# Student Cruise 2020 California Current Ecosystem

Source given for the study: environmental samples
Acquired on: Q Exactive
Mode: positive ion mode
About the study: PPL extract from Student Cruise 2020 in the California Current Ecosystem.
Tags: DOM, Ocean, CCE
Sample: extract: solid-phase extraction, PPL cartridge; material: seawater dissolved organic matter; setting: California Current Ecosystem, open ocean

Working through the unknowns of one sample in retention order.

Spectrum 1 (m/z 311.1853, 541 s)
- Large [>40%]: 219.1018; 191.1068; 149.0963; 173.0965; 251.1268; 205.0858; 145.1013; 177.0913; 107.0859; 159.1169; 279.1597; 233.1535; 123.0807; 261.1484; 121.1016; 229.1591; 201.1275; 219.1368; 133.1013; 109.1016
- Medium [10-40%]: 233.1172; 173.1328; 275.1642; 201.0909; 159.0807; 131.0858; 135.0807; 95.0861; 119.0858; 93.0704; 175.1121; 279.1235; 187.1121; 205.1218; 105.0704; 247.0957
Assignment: C17H27O5+; most likely C17H26O5 as [M+H]+. No structure assigned. (p = 0.83).
Peak assignments: 93.0704: C7H9+; 95.0861: C7H11+; 105.0704: C8H9+; 107.0859: C8H11+; 109.1016: C8H13+; 119.0858: C9H11+; 121.1016: C9H13+; 123.0807: C8H11O+; 131.0858: C10H11+; 133.1013: C10H13+; 135.0807: C9H11O+; 145.1013: C11H13+; 149.0963: C10H13O+; 159.0807: C11H11O+; 159.1169: C12H15+; 173.1328: C13H17+; 175.1121: C12H15O+; 177.0913: C11H13O2+; 191.1068: C12H15O2+; 201.1275: C14H17O+; 229.1591: C16H21O+ (loss of CH6O4); 233.1172: C14H17O3+ (loss of C3H10O2); 233.1535: C15H21O2+ (loss of C2H6O3); 261.1484: C16H21O3+ (loss of CH6O2); 275.1642: C17H23O3+ (loss of 2 H2O); 279.1597: C16H23O4+ (loss of CH4O)

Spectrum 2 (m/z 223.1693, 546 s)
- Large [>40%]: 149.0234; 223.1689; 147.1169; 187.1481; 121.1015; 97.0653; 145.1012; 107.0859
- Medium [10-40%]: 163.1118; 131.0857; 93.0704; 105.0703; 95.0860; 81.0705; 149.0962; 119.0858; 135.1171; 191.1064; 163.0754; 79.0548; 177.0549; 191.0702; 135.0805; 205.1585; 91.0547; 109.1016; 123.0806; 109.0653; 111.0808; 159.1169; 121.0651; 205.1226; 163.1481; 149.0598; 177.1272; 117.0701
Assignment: The ion is C14H23O2+. (p = 1.00).
Peak assignments: 79.0548: C6H7+; 81.0705: C6H9+; 91.0547: C7H7+; 93.0704: C7H9+; 95.0860: C7H11+; 97.0653: C6H9O+; 105.0703: C8H9+; 107.0859: C8H11+; 109.0653: C7H9O+; 109.1016: C8H13+; 111.0808: C7H11O+; 117.0701: C9H9+; 119.0858: C9H11+; 121.0651: C8H9O+; 121.1015: C9H13+; 123.0806: C8H11O+; 135.0805: C9H11O+ (loss of C5H12O); 135.1171: C10H15+ (loss of C4H8O2); 145.1012: C11H13+ (loss of C3H10O2); 147.1169: C11H15+ (loss of C3H8O2); 149.0962: C10H13O+ (loss of C4H10O); 159.1169: C12H15+ (loss of C2H8O2); 163.1118: C11H15O+ (loss of C3H8O); 163.1481: C12H19+ (loss of C2H4O2); 177.1272: C12H17O+ (loss of C2H6O); 187.1481: C14H19+ (loss of 2 H2O); 205.1585: C14H21O+ (loss of H2O); 223.1689: C14H23O2+ precursor

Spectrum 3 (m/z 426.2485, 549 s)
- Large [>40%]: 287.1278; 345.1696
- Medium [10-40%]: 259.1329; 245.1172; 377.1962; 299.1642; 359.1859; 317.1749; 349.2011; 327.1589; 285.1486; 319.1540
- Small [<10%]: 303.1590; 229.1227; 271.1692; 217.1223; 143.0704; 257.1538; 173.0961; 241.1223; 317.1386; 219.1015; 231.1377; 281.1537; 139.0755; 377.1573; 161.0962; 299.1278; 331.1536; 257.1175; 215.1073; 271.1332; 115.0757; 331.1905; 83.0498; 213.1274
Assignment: C22H36NO7+; most likely C22H32O7 as [M+NH4]+. No structure assigned.
